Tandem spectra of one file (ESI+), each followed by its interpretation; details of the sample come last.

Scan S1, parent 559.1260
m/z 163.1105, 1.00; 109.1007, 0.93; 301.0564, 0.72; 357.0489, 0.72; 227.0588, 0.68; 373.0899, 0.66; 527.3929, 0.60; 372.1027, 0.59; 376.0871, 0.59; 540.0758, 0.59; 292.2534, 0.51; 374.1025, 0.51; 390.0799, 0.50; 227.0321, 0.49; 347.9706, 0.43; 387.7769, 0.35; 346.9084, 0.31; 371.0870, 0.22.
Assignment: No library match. Candidate ion formulas, none certain: C27H27O11S+ (75% of fragment height). Retention time: 462 s.

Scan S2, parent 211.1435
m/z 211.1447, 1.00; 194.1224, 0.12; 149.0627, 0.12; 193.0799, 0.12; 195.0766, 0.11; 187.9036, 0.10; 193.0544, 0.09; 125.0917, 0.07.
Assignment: Tentative composition C11H19N2O2+. A better scan would help confirm this. Retention time: 467 s.

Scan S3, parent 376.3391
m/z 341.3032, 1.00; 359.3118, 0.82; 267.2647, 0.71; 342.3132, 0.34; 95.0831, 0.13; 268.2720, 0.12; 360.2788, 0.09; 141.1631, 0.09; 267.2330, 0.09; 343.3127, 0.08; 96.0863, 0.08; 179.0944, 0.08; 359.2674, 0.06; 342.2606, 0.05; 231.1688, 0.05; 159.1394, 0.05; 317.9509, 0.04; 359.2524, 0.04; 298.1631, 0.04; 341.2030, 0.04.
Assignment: Probably MG 18:0, C21H42O4, as [M+NH4]+. Retention time: 471 s.
Peak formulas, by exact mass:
- 359.3118: C21H43O4+ loss of NH3
- 341.3032: C21H41O3+ loss of H2O + NH3
- 267.2647: C18H35O+ loss of C3H11NO3
- 159.1394: C9H19O2+
- 141.1631: C10H21+

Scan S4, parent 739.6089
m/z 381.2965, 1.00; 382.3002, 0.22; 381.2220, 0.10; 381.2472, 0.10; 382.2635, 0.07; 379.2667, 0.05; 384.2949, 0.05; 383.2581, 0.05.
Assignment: Tentative composition C42H84NaO8+. A better scan would help confirm this. Retention time: 466 s.
Peak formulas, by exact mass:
- 381.2472: C18H37O8+

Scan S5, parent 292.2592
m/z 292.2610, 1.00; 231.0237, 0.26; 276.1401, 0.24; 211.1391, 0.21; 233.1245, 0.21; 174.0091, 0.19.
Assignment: Tentative composition C17H35NNaO+. This ion alone may not settle the call. Retention time: 461 s.

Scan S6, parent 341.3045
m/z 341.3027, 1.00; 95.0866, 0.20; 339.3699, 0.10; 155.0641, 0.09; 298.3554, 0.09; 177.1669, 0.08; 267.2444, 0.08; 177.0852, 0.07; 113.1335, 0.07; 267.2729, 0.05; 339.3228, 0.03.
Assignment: Tentative composition C21H41O3+. Retention time: 466 s.

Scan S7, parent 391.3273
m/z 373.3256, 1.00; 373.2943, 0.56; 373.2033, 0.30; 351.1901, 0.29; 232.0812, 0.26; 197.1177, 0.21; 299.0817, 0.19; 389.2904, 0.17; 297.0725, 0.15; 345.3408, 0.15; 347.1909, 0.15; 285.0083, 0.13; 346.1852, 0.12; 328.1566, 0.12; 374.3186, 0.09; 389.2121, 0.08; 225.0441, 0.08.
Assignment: Tentative composition C24H43N2O2+. A better scan would help confirm this. Much of the strong signal is not assigned to this ion. Retention time: 459 s.

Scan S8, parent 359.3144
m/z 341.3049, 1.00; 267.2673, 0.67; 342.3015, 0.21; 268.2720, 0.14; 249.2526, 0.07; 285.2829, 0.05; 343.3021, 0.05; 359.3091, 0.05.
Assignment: Tentatively the lipid MG 18:0 (C21H42O4, [M+H]+). A better scan would help confirm this. Retention time: 470 s.
Peak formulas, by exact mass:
- 341.3049: C21H41O3+ loss of H2O
- 267.2673: C18H35O+ loss of C3H8O3

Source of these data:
Organism: Staphylococcus saprophyticus
Instrument: maXis
Setting: healthy human skin isolate
Material: bacterial culture supernatant extract
Medium: Tryptic Soy Broth
Extract: methanol
Project: Staphylococcus healthy skin isolates
Repository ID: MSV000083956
